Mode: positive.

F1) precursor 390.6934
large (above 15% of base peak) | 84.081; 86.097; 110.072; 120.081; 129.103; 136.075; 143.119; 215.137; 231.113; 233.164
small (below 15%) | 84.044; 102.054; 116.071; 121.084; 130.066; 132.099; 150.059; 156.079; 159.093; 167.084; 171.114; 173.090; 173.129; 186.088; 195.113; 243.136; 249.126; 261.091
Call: Small ions: 130.066 C9H8N+, 129.103 C6H13N2O+, 120.081 C8H10N+, 116.071 C5H10NO2+, 86.097 C5H12N+, 84.081 C5H10N+, 84.044 C4H6NO+. tR 212 s.

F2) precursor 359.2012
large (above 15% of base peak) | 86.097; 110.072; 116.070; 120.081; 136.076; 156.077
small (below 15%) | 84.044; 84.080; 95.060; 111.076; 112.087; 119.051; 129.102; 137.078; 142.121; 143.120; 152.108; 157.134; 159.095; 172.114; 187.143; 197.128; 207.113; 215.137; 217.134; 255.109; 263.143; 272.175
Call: Small ions: 136.076 C8H10NO+, 120.081 C8H10N+, 116.070 C5H10NO2+, 86.097 C5H12N+. tR 217 s.

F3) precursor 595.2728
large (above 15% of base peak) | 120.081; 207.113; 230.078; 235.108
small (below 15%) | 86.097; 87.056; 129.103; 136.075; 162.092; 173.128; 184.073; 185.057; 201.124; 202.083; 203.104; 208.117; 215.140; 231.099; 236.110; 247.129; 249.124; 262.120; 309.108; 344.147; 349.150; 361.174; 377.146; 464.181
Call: Small ions: 129.103 C6H13N2O+, 120.081 C8H10N+, 86.097 C5H12N+. tR 228 s.

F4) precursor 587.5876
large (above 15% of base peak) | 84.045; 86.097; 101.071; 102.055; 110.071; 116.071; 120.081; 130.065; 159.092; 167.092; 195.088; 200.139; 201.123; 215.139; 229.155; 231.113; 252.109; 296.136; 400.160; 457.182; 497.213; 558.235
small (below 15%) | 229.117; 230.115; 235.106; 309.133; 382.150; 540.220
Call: Small ions: 159.092 C10H11N2+, 130.065 C9H8N+, 120.081 C8H10N+, 116.071 C5H10NO2+, 110.071 C5H8N3+, 102.055 C4H8NO2+, 101.071 C4H9N2O+, 86.097 C5H12N+, 84.045 C4H6NO+. tR 232 s.

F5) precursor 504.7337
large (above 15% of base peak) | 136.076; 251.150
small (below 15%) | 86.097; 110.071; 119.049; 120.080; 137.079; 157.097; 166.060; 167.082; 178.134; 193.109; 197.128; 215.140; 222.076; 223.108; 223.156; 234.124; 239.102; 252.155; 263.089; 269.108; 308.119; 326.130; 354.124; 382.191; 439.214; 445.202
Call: Small ions: 120.080 C8H10N+, 110.071 C5H8N3+, 86.097 C5H12N+. tR 234 s.

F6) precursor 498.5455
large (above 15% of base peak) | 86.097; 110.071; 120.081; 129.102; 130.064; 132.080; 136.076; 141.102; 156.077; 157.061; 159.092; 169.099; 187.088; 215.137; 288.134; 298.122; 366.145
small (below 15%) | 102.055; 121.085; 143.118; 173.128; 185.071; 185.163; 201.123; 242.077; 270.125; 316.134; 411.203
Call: Small ions: 159.092 C10H11N2+, 157.061 C6H9N2O3+, 143.118 C7H15N2O+, 136.076 C8H10NO+, 132.080 C9H10N+, 120.081 C8H10N+, 110.071 C5H8N3+, 102.055 C4H8NO2+, 86.097 C5H12N+. tR 240 s.

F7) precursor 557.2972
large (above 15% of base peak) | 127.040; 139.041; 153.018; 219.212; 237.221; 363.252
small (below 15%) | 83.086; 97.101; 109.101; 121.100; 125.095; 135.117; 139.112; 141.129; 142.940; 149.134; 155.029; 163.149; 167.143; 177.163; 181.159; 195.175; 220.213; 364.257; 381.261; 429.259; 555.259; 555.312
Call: Ion formula probably C28H45O11+. Confidence 0.54. tR 356 s.
Assigned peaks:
- 83.086 = C6H11+
- 97.101 = C7H13+
- 109.101 = C8H13+
- 125.095 = C8H13O+
- 127.040 = C6H7O3+
- 135.117 = C10H15+
- 139.112 = C9H15O+
- 153.018 = C7H5O4+
- 163.149 = C12H19+
- 167.143 = C11H19O+
- 181.159 = C12H21O+
- 195.175 = C13H23O+
- 219.212 = C16H27+
- 237.221 = C16H29O+
- 363.252 = C22H35O4+ (loss of C6H10O7)

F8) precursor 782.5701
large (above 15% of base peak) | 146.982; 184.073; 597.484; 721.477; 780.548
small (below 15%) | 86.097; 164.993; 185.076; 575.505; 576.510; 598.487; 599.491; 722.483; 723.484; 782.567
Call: Ion formula probably C44H81NO8P+. Class: Glycerophospholipids. Confidence 0.70. tR 497 s.
Assigned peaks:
- 184.073 = C5H15NO4P+
- 575.505 = C37H67O4+
- 597.484 = C32H70O7P+ (loss of C12H11NO)
- 782.567 = C44H81NO8P+ (precursor)

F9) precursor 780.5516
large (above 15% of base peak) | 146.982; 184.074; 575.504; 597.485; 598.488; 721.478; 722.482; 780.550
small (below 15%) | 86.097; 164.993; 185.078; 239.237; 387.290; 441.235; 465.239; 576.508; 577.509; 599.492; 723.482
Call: Ion formula probably C42H80NNaO8P+. Class: Glycerophospholipids. Confidence 0.62. tR 559 s.
Assigned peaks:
- 86.097 = C5H12N+
- 146.982 = C2H5NaO4P+
- 164.993 = C2H7NaO5P+
- 465.239 = C23H39NaO6P+
- 721.478 = C39H71NaO8P+ (loss of C3H9N)
- 780.550 = C42H80NNaO8P+ (precursor)

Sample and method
Sample origin: Kyphosus
Mass spectrometer: maXis
Study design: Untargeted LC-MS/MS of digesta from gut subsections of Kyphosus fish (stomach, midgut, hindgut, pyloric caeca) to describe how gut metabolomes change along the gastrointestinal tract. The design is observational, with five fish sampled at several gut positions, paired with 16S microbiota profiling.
Preparation in this study: Digesta homogenized in 50% MeOH/H2O (1:20 w/v), extracted at 4 C, dried, reconstituted with sulfadimethoxine internal standard. Kinetex polar C18 column, water/acetonitrile with 0.1% formic acid, Bruker maXis HD qToF, ESI positive, DDA.
Method: polar C18, ESI positive, DDA, maXis HD
Material: gut digesta
Extract: 50% MeOH/H2O
Gut section: midgut 4
Title: Fishgut Samples from Kona June 2019
